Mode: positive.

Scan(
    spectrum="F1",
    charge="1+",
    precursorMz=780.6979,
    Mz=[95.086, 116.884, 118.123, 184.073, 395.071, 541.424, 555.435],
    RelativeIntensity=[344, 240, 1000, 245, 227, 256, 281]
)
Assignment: Ion formula probably C48H92NO6+. What was isolated is the M+2 isotope of that ion. It comes off at 19.9 min. Energy setting: 30.

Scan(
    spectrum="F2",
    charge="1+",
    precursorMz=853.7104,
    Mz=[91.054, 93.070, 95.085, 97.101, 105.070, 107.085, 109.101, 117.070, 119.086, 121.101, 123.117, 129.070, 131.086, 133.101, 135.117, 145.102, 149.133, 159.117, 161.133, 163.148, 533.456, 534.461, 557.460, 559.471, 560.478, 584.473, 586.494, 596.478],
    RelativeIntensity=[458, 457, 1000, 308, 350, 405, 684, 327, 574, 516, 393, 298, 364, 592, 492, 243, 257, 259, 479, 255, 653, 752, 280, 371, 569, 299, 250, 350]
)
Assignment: Ion formula probably C54H94NO6+. It comes off at 19.8 min. Energy setting: 30.

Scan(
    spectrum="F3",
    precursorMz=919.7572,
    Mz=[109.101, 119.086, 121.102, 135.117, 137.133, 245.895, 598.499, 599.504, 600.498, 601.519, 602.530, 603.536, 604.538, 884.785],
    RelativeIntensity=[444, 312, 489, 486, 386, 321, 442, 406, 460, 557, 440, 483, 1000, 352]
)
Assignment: Ion formula probably C59H100NO6+. Likely class: Glycerolipids. What was isolated is the M+1 isotope of that ion. The spectrum may be mixed. It comes off at 19.9 min. Energy setting: 30.

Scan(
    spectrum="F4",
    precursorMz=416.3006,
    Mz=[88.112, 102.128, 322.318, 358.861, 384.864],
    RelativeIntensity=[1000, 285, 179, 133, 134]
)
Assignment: By mass alone: 102.128 C6H16N+, 88.112 C5H14N+. Tentative formulas, best first: C22H42NO6+, score 0.44. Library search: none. The spectrum may be mixed. It comes off at 19.8 min. Energy setting: 30.

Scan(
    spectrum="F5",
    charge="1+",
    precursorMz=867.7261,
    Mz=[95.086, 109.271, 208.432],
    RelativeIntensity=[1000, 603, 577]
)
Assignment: Composition C55H96NO6+; not identified further. What was isolated is the M+1 isotope of that ion. It comes off at 19.9 min. Energy setting: 30.

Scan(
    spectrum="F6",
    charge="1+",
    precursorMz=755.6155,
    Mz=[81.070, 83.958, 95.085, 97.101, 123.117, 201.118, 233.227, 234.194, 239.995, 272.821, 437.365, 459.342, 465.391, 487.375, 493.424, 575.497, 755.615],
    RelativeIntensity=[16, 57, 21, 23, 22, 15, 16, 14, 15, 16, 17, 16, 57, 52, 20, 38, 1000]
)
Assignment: Composition C46H84NaO6+; not identified further. Likely class: Glycerolipids. It comes off at 19.9 min. Energy setting: 30.
Peak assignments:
81.070 = C6H9+
95.085 = C7H11+
97.101 = C7H13+
123.117 = C9H15+
465.391 = C27H54NaO4+
487.375 = C29H52NaO4+
493.424 = C31H57O4+
755.615 = C46H84NaO6+ precursor

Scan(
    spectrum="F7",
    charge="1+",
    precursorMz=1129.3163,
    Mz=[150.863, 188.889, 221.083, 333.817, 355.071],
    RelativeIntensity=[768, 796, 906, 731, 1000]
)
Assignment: Reads as siloxane background ion. This scan alone may not settle the call. It comes off at 19.8 min. Energy setting: 30.

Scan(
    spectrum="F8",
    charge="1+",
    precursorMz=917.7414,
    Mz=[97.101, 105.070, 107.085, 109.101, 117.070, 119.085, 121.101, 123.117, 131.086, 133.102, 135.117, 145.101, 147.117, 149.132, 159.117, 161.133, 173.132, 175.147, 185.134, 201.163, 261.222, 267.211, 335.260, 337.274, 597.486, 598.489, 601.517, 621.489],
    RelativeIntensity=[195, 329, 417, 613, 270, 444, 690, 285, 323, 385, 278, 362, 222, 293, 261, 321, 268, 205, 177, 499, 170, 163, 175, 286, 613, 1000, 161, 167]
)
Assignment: Composition C59H98NO6+; not identified further. Likely class: Glycerolipids. What was isolated is the M+1 isotope of that ion. It comes off at 19.8 min. Energy setting: 30.

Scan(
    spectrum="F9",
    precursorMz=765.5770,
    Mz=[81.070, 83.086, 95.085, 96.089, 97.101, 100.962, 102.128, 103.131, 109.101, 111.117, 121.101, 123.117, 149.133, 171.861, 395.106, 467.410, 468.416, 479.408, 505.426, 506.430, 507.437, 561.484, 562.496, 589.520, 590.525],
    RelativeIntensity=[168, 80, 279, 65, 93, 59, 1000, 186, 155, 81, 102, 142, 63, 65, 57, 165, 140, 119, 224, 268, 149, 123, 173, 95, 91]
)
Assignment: Precursor loses C8H13NO5 to 562.496. By mass alone: 123.117 C9H15+, 121.101 C9H13+, 111.117 C8H15+, 109.101 C8H13+, 102.128 C6H16N+, 97.101 C7H13+, 95.085 C7H11+, 83.086 C6H11+, 81.070 C6H9+. No confident formula. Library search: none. It comes off at 19.9 min. Energy setting: 30.

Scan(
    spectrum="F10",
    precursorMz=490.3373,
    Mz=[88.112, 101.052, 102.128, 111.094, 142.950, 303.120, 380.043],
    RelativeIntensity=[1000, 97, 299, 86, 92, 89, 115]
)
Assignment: By mass alone: 102.128 C6H16N+, 88.112 C5H14N+. Tentative formulas, best first: C25H48NO8+, score 0.59. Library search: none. It comes off at 19.8 min. Energy setting: 30.

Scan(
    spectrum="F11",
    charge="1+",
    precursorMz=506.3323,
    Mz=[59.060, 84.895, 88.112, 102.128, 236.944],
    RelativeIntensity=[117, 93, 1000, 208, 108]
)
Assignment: By mass alone: 102.128 C6H16N+, 88.112 C5H14N+, 59.060 C2H7N2+. No confident formula. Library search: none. The spectrum may be mixed. It comes off at 19.8 min. Energy setting: 30.

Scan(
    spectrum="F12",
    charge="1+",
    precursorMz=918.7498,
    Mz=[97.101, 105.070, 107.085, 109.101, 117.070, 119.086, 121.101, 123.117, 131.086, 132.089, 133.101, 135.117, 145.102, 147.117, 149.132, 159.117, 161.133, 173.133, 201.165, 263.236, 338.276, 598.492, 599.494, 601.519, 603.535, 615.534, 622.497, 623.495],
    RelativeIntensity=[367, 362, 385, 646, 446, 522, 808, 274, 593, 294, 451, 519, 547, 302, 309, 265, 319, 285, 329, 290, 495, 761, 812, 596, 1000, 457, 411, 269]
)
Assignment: By mass alone: 161.133 C12H17+, 149.132 C11H17+, 147.117 C11H15+, 135.117 C10H15+, 133.101 C10H13+, 123.117 C9H15+, 121.101 C9H13+, 109.101 C8H13+, 107.085 C8H11+, 105.070 C8H9+, 97.101 C7H13+. No confident formula. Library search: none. It comes off at 19.9 min. Energy setting: 30.

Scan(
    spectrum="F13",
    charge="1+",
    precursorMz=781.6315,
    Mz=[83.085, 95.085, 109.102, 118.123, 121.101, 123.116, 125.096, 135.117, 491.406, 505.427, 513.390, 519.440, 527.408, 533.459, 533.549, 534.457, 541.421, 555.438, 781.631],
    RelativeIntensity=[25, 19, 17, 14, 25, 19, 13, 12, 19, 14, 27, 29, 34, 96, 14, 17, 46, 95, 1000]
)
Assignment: Composition C48H86NaO6+; not identified further. Likely class: Glycerolipids. It comes off at 19.9 min. Energy setting: 30.
Peak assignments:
83.085 = C6H11+
95.085 = C7H11+
109.102 = C8H13+
121.101 = C9H13+
123.116 = C9H15+
125.096 = C8H13O+
135.117 = C10H15+
491.406 = C29H56NaO4+
513.390 = C31H54NaO4+
519.440 = C33H59O4+
527.408 = C34H55O4+
541.421 = C33H58NaO4+
555.438 = C34H60NaO4+
781.631 = C48H86NaO6+ precursor

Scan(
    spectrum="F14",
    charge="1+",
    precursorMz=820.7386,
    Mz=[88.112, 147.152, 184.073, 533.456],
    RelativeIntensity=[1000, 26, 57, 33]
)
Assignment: Ion formula probably C51H98NO6+. It comes off at 19.9 min. Energy setting: 30.
Peak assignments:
88.112 = C5H14N+

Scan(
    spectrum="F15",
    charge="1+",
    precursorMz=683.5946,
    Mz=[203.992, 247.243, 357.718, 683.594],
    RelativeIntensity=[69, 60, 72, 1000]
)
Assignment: Ion formula probably C43H80NaO4+. Another ion of the same compound would help confirm this. It comes off at 19.9 min. Energy setting: 30.

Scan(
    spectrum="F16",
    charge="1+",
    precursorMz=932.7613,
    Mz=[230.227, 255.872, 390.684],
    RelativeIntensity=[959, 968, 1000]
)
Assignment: Ion formula probably C60H100NO6+. What was isolated is the M+2 isotope of that ion. It comes off at 19.8 min. Energy setting: 30.

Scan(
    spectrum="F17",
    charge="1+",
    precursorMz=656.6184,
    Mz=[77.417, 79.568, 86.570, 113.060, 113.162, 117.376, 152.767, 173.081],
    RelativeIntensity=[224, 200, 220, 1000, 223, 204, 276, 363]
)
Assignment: Ion formula probably C40H82NO5+. This scan alone may not settle the call. It comes off at 19.9 min. Energy setting: 30.
Peak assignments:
113.060 = C6H9O2+
173.081 = C8H13O4+
Structure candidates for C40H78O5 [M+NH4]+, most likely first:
Diethylene glycol distearate, CCCCCCCCCCCCCCCCCC(=O)OCCOCCOC(=O)CCCCCCCCCCCCCCCCC, p=0.15
other, p=0.85

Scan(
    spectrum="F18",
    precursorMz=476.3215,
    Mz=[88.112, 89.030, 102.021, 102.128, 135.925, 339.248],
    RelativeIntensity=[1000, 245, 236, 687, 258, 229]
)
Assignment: By mass alone: 102.128 C6H16N+, 88.112 C5H14N+. No confident formula. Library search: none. The spectrum may be mixed. It comes off at 19.8 min. Energy setting: 30.

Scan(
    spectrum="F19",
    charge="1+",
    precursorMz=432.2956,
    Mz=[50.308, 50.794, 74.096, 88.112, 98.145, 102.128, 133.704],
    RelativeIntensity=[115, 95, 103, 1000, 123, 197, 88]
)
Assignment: Ion formula probably C22H42NO7+. It comes off at 19.9 min. Energy setting: 30.
Peak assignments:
74.096 = C4H12N+
88.112 = C5H14N+
102.128 = C6H16N+
Structure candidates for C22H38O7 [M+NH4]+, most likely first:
Ascorbyl palmitate, CCCCCCCCCCCCCCCC(=O)OCC(O)C1OC(=O)C(O)=C1O, p=0.14
other, p=0.86

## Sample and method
MS platform: Thermo Orbitrap ID-X Tribrid
Run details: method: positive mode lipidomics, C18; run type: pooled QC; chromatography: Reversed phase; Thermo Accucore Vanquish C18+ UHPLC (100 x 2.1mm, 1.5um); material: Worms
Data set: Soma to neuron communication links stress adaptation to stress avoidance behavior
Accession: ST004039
